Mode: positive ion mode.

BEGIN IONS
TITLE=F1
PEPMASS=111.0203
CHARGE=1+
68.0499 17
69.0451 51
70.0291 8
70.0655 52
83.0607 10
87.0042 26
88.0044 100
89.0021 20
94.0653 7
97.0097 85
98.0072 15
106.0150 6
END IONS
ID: No formula scored well. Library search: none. tR 7.5 min.

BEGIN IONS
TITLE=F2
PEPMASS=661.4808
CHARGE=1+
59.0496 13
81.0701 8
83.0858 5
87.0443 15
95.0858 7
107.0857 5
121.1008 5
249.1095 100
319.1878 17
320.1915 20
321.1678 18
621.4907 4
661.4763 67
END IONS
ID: Small ions: 95.0858 C7H11+, 87.0443 C4H7O2+, 81.0701 C6H9+, 59.0496 C3H7O+. No formula scored well. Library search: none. tR 7.5 min.

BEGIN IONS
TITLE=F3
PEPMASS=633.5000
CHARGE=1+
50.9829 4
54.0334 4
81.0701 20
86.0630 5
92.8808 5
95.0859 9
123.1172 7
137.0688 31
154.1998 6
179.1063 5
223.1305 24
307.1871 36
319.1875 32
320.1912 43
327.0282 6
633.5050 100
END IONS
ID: Small ions: 123.1172 C9H15+, 95.0859 C7H11+, 81.0701 C6H9+, 54.0334 C3H4N+. No formula scored well. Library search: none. tR 7.5 min.

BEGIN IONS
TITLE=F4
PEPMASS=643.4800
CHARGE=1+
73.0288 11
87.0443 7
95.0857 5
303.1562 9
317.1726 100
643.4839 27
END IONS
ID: Small ions: 95.0857 C7H11+, 87.0443 C4H7O2+, 73.0288 C3H5O2+. No formula scored well. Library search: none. tR 7.5 min.

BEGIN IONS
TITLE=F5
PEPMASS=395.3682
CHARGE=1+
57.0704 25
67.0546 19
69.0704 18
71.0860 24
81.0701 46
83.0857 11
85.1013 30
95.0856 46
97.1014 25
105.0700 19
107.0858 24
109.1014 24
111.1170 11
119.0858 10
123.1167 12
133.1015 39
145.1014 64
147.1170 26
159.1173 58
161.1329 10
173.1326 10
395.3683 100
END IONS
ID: C29H47+; most likely C29H50O2 as [M+H-2H2O]+. No structure assigned. Class: Steroids and steroid derivatives. tR 7.5 min.
Fragment ions: 57.0704 C4H9+; 67.0546 C5H7+; 69.0704 C5H9+; 71.0860 C5H11+; 81.0701 C6H9+; 83.0857 C6H11+; 85.1013 C6H13+; 95.0856 C7H11+; 97.1014 C7H13+; 105.0700 C8H9+; 107.0858 C8H11+; 109.1014 C8H13+; 111.1170 C8H15+; 119.0858 C9H11+; 123.1167 C9H15+; 145.1014 C11H13+; 147.1170 C11H15+; 159.1173 C12H15+; 161.1329 C12H17+; 173.1326 C13H17+; 395.3683 precursor

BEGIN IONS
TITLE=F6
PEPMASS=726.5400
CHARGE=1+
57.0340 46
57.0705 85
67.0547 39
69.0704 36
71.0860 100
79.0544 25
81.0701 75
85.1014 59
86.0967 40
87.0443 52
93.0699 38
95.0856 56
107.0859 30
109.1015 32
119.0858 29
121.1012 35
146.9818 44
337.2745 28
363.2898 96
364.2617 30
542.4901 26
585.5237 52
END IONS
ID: Likely the lipid PE O-36:4 (C41H76NO7P, [M+H]+). A better scan would help confirm this. tR 7.5 min.
Fragment ions: 57.0340 C3H5O+; 57.0705 C4H9+; 67.0547 C5H7+; 69.0704 C5H9+; 71.0860 C5H11+; 79.0544 C6H7+; 81.0701 C6H9+; 85.1014 C6H13+; 86.0967 C5H12N+; 87.0443 C4H7O2+; 93.0699 C7H9+; 95.0856 C7H11+; 107.0859 C8H11+; 109.1015 C8H13+; 119.0858 C9H11+; 337.2745 C21H37O3+; 363.2898 C23H39O3+; 585.5237 C39H69O3+

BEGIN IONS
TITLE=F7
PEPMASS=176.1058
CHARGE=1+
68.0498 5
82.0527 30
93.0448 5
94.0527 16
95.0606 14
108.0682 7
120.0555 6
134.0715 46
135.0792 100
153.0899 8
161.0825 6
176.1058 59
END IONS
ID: Small ions: 120.0555 C6H6N3+, 68.0498 C4H6N+. No formula scored well. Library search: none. tR 7.5 min.

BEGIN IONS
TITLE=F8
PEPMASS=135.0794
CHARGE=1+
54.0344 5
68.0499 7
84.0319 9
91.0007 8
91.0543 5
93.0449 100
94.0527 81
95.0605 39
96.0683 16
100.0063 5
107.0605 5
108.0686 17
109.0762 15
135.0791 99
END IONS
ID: Losses from the precursor: HCN to 108.0686. Small ions: 95.0605 C5H7N2+, 93.0449 C5H5N2+, 91.0543 C7H7+, 68.0499 C4H6N+. No formula scored well. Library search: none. tR 7.5 min.

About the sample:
Source: Homo sapiens
Instrument: Q Exactive
Preparation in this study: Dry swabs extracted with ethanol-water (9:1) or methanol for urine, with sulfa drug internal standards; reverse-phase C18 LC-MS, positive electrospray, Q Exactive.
Clinical group: healthy
Method: C18 positive ESI, Q Exactive
Extract: ethanol-water (9:1)
Material: vagina
Data set: Amerindians UrbanizationGradient
